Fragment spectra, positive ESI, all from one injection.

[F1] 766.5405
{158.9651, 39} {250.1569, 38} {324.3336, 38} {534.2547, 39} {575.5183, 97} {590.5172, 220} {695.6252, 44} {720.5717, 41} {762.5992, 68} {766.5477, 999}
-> Ion formula probably C41H77NNaO10+. Another ion of the same compound would help confirm this. It comes off at 11.8 min.

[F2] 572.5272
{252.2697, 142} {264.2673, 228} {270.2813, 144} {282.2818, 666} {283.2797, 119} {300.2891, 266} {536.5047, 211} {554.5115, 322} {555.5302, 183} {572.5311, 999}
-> Ion formula probably C34H70NO5+. It comes off at 12.7 min.
Peaks:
  252.2697 C17H34N+
  264.2673 C18H34N+
  270.2813 C17H36NO+
  282.2818 C18H36NO+
  300.2891 C18H38NO2+
  536.5047 C34H66NO3+ (loss of 2 H2O)
  554.5115 C34H68NO4+ (loss of H2O)
  572.5311 C34H70NO5+ precursor

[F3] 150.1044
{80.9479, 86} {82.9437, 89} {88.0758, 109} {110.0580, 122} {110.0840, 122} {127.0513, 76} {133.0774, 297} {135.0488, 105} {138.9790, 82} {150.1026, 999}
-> Precursor loses NH3 to 133.0774. It comes off at 13.2 min.

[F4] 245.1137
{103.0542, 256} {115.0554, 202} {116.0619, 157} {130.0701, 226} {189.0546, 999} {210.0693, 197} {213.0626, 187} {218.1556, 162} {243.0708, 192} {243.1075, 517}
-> Small ions: 115.0554 C9H7+. It comes off at 15.0 min.

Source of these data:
Organism or sample type: Citrus sinensis
Instrument: maXis 4G
Preparation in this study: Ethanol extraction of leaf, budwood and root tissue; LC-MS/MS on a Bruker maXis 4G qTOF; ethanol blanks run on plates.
Run details: extract: ethanol; setting: orchard grove; strain: Hamlin scion; material: Roots; disease rating: 1; genotype: rootstock Swingle
Title: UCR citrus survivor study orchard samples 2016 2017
